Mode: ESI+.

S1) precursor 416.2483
416.253 ... 5 <precursor>
398.173 ... 1
318.283 ... 2
204.125 ... 2
177.112 ... 2
161.081 ... 5 <C7H13O4+>
133.086 ... 19 <C6H13O3+ from *CCOCCOCCO>
131.070 ... 1
123.079 ... 1
122.072 ... 2
117.055 ... 100 <C5H9O3+>
110.071 ... 1
107.070 ... 3
103.039 ... 3
90.063 ... 2
89.060 ... 34 <C4H9O2+ from *CCOCCO>
87.044 ... 4 <C4H7O2+>
59.049 ... 7 <C3H7O+>
ID: Likely COC(=O)COCCOCCOCCOCCOCCOCCOCCO (C17H34O10, [M+NH4]+). RT 5.5 min.
Possible structures for C17H34O10 [M+NH4]+ (probability): 70% COC(=O)COCCOCCOCCOCCOCCOCCOCCO; 4% O=C(O)CCOCCOCCOCCOCCOCCOCCOCCO; 26% not listed

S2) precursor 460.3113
400.154 ... 3
177.112 ... 9 <C8H17O4+>
133.086 ... 71 <C6H13O3+>
131.070 ... 3
123.079 ... 3
122.071 ... 7
117.054 ... 29 <C5H9O3+>
107.070 ... 7 <C4H11O3+>
103.039 ... 27 <C4H7O3+>
89.059 ... 100 <C4H9O2+>
87.044 ... 9 <C4H7O2+>
86.096 ... 3
59.049 ... 3
ID: [M+NH4]+ of C20H42O10; best candidate, uncertain: PEG-10EO, CCOCCOCCOCCOCCOCCOCCOCCOCCOCCO. RT 5.6 min.
Possible structures for C20H42O10 [M+NH4]+ (probability): 51% PEG-10EO, CCOCCOCCOCCOCCOCCOCCOCCOCCOCCO; 49% not listed

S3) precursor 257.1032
257.103 ... 100 <precursor>
239.119 ... 3
229.097 ... 1
215.106 ... 1
214.097 ... 26 <C12H12N3O+ (loss of HNCO)>
211.112 ... 1
197.097 ... 1
186.102 ... 30 <C11H12N3+ (loss of C2HNO2)>
183.117 ... 1
171.099 ... 1
157.050 ... 1
153.090 ... 1
151.111 ... 1
127.011 ... 1
123.117 ... 1
83.021 ... 1
72.081 ... 2
ID: Likely Lumiflavin, Cc1cc2nc3c(O)nc(=O)nc-3n(C)c2cc1C (C13H12N4O2, [M+H]+). RT 5.6 min.
Possible structures for C13H12N4O2 [M+H]+ (probability): 79% Lumiflavin, Cc1cc2nc3c(O)nc(=O)nc-3n(C)c2cc1C; 21% not listed

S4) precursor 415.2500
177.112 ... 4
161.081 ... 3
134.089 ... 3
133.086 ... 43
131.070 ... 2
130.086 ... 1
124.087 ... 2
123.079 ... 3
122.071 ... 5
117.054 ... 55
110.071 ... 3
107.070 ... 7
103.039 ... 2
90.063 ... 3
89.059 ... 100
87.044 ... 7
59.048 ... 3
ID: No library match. Formula candidates: C22H39O5S+ 0.09. By mass alone: 133.086 C6H13O3+, 117.054 C5H9O3+, 107.070 C4H11O3+, 89.059 C4H9O2+, 87.044 C4H7O2+. Possible markers: 133.086 (polyethylene glycol unit), 89.059 (polyethylene glycol unit). RT 5.6 min.

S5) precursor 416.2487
416.250 ... 5 <precursor>
318.281 ... 1
204.124 ... 1
177.112 ... 2
161.081 ... 7 <C7H13O4+>
133.086 ... 18 <C6H13O3+ from *CCOCCOCCO>
131.070 ... 2
122.071 ... 1
117.054 ... 100 <C5H9O3+>
110.072 ... 1
107.070 ... 2
103.075 ... 1
103.039 ... 2
99.044 ... 1
89.059 ... 29 <C4H9O2+ from *CCOCCO>
87.044 ... 5 <C4H7O2+>
59.049 ... 6 <C3H7O+>
ID: Likely COC(=O)COCCOCCOCCOCCOCCOCCOCCO (C17H34O10, [M+NH4]+). RT 5.8 min.
Possible structures for C17H34O10 [M+NH4]+ (probability): 70% COC(=O)COCCOCCOCCOCCOCCOCCOCCO; 4% O=C(O)CCOCCOCCOCCOCCOCCOCCOCCO; 26% not listed

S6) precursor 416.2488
416.249 ... 6 <precursor>
370.174 ... 1
177.113 ... 2
161.081 ... 5 <C7H13O4+>
133.086 ... 18 <C6H13O3+ from *CCOCCOCCO>
131.070 ... 2
123.080 ... 1
122.072 ... 2
117.054 ... 100 <C5H9O3+>
107.071 ... 2
103.039 ... 2
89.059 ... 30 <C4H9O2+ from *CCOCCO>
87.044 ... 4
59.049 ... 6 <C3H7O+>
ID: Likely COC(=O)COCCOCCOCCOCCOCCOCCOCCO (C17H34O10, [M+NH4]+). RT 5.8 min.
Possible structures for C17H34O10 [M+NH4]+ (probability): 70% COC(=O)COCCOCCOCCOCCOCCOCCOCCO; 4% O=C(O)CCOCCOCCOCCOCCOCCOCCOCCO; 26% not listed

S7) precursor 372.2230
372.227 ... 8
219.076 ... 1
201.138 ... 1
201.066 ... 2
180.101 ... 1
177.112 ... 2
161.081 ... 5 <C7H13O4+>
133.086 ... 19 <C6H13O3+ from *CCOCCOCCO>
131.070 ... 2
123.079 ... 1
117.054 ... 100 <C5H9O3+>
107.070 ... 3
103.039 ... 2
89.059 ... 30 <C4H9O2+ from *CCOCCO>
87.044 ... 3
59.049 ... 7 <C3H7O+>
ID: Likely COC(=O)COCCOCCOCCOCCOCCOCCO (C15H30O9, [M+NH4]+). RT 5.8 min.
Possible structures for C15H30O9 [M+NH4]+ (probability): 73% COC(=O)COCCOCCOCCOCCOCCOCCO; 5% O=C(O)CCOCCOCCOCCOCCOCCOCCO; 22% not listed

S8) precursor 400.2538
400.252 ... 17 <precursor>
161.080 ... 7 <C7H13O4+>
133.086 ... 26 <C6H13O3+>
123.079 ... 3
122.071 ... 5
118.058 ... 5
117.054 ... 100 <C5H9O3+>
103.039 ... 3
89.059 ... 30 <C4H9O2+>
87.044 ... 4 <C4H7O2+>
86.096 ... 4
84.081 ... 3
59.049 ... 7 <C3H7O+>
ID: C17H38NO9+; most likely C17H34O9 as [M+NH4]+. No structure assigned. Likely class: Carboxylic acids and derivatives. RT 5.9 min.
Possible structures for C17H34O9 [M+NH4]+ (probability): 50% CCOCCOCCOCCOCCOCCOCCOCC(=O)OC; 14% CCOC(=O)CCOCCOCCOCCOCCOCCOCCO; 36% not listed

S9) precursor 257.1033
257.103 ... 100 <precursor>
242.107 ... 1
239.145 ... 1
239.109 ... 1
238.180 ... 1
229.097 ... 1
225.094 ... 1
214.097 ... 27 <C12H12N3O+ (loss of HNCO)>
211.111 ... 1
197.096 ... 1
186.102 ... 28 <C11H12N3+ (loss of C2HNO2)>
157.049 ... 2
ID: Likely Lumiflavin, Cc1cc2nc3c(O)nc(=O)nc-3n(C)c2cc1C (C13H12N4O2, [M+H]+). RT 5.9 min.
Possible structures for C13H12N4O2 [M+H]+ (probability): 81% Lumiflavin, Cc1cc2nc3c(O)nc(=O)nc-3n(C)c2cc1C; 19% not listed

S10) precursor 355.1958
337.146 ... 1
324.165 ... 2
313.108 ... 1
295.174 ... 1
208.119 ... 2
161.081 ... 2
133.086 ... 12 <C6H13O3+>
131.070 ... 1
117.054 ... 100 <C5H9O3+>
107.070 ... 2
103.075 ... 1
103.039 ... 1
89.059 ... 27 <C4H9O2+>
87.044 ... 4 <C4H7O2+>
59.049 ... 11 <C3H7O+>
ID: [M+H]+ of C15H30O9; best candidate, uncertain: COC(=O)COCCOCCOCCOCCOCCOCCO. RT 5.9 min.
Possible structures for C15H30O9 [M+H]+ (probability): 62% COC(=O)COCCOCCOCCOCCOCCOCCO; 38% not listed

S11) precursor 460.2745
460.281 ... 3
207.121 ... 2
177.112 ... 3
175.096 ... 1
163.096 ... 3
161.081 ... 5 <C7H13O4+>
147.101 ... 2
147.065 ... 8 <C6H11O4+>
133.086 ... 25 <C6H13O3+ from *CCOCCOCCO>
131.070 ... 4 <C6H11O3+>
123.079 ... 1
122.071 ... 3
121.086 ... 2
118.058 ... 2
117.054 ... 100 <C5H9O3+>
107.070 ... 3
104.042 ... 1
103.075 ... 7 <C5H11O2+>
103.039 ... 76 <C4H7O3+>
90.063 ... 1
89.059 ... 36 <C4H9O2+ from *CCOCCO>
87.044 ... 13 <C4H7O2+>
59.049 ... 9 <C3H7O+>
ID: Likely COC(=O)COCCOCCOCCOCCOCCOCCOCCOCCO (C19H38O11, [M+NH4]+). Likely class: Carboxylic acids and derivatives. RT 5.9 min.
Possible structures for C19H38O11 [M+NH4]+ (probability): 71% COC(=O)COCCOCCOCCOCCOCCOCCOCCOCCO; 5% O=C(O)CCOCCOCCOCCOCCOCCOCCOCCOCCO; 24% not listed

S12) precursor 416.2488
416.253 ... 3 <precursor>
177.112 ... 3
161.081 ... 6 <C7H13O4+>
133.086 ... 19 <C6H13O3+ from *CCOCCOCCO>
131.070 ... 2
122.071 ... 1
117.054 ... 100 <C5H9O3+>
107.070 ... 2
103.075 ... 1
103.039 ... 2
89.059 ... 30 <C4H9O2+ from *CCOCCO>
87.044 ... 4
59.049 ... 6 <C3H7O+>
ID: Likely COC(=O)COCCOCCOCCOCCOCCOCCOCCO (C17H34O10, [M+NH4]+). RT 6.0 min.
Possible structures for C17H34O10 [M+NH4]+ (probability): 70% COC(=O)COCCOCCOCCOCCOCCOCCOCCO; 4% O=C(O)CCOCCOCCOCCOCCOCCOCCOCCO; 26% not listed

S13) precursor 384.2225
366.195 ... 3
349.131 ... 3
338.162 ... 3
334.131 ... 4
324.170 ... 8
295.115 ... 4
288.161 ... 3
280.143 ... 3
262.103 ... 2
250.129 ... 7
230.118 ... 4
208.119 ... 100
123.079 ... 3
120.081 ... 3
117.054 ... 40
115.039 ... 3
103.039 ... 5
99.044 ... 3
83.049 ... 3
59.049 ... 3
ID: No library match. Formula: undetermined. By mass alone: 117.054 C5H9O3+, 103.039 C4H7O3+. RT 6.0 min.

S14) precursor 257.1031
257.103 ... 100 <precursor>
242.105 ... 1
239.146 ... 1
229.123 ... 1
229.097 ... 1
225.094 ... 1
215.106 ... 1
214.097 ... 27 <C12H12N3O+ (loss of HNCO)>
211.111 ... 1
197.130 ... 1
197.096 ... 1
186.102 ... 28 <C11H12N3+ (loss of C2HNO2)>
183.117 ... 1
183.081 ... 1
175.087 ... 1
174.123 ... 1
157.049 ... 4
139.039 ... 1
ID: Likely Lumiflavin, Cc1cc2nc3c(O)nc(=O)nc-3n(C)c2cc1C (C13H12N4O2, [M+H]+). RT 6.0 min.
Possible structures for C13H12N4O2 [M+H]+ (probability): 79% Lumiflavin, Cc1cc2nc3c(O)nc(=O)nc-3n(C)c2cc1C; 21% not listed

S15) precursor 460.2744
177.112 ... 3
161.081 ... 7 <C7H13O4+>
134.090 ... 1
133.086 ... 23 <C6H13O3+ from *CCOCCOCCO>
131.071 ... 2
123.080 ... 1
122.071 ... 3
117.054 ... 100 <C5H9O3+>
107.070 ... 3
103.076 ... 1
103.039 ... 2
90.063 ... 2
89.059 ... 37 <C4H9O2+ from *CCOCCO>
87.044 ... 5 <C4H7O2+>
59.049 ... 7 <C3H7O+>
ID: Likely COC(=O)COCCOCCOCCOCCOCCOCCOCCOCCO (C19H38O11, [M+NH4]+). Likely class: Carboxylic acids and derivatives. RT 6.1 min.
Possible structures for C19H38O11 [M+NH4]+ (probability): 73% COC(=O)COCCOCCOCCOCCOCCOCCOCCOCCO; 5% O=C(O)CCOCCOCCOCCOCCOCCOCCOCCOCCO; 22% not listed

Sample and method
Source given for the study: environmental samples
Instrument: Q Exactive
Preparation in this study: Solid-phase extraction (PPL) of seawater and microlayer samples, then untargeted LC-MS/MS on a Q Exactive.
Sample: material: total organic matter; setting: seaspray mesocosm; extract: solid-phase extraction (PPL)
Study: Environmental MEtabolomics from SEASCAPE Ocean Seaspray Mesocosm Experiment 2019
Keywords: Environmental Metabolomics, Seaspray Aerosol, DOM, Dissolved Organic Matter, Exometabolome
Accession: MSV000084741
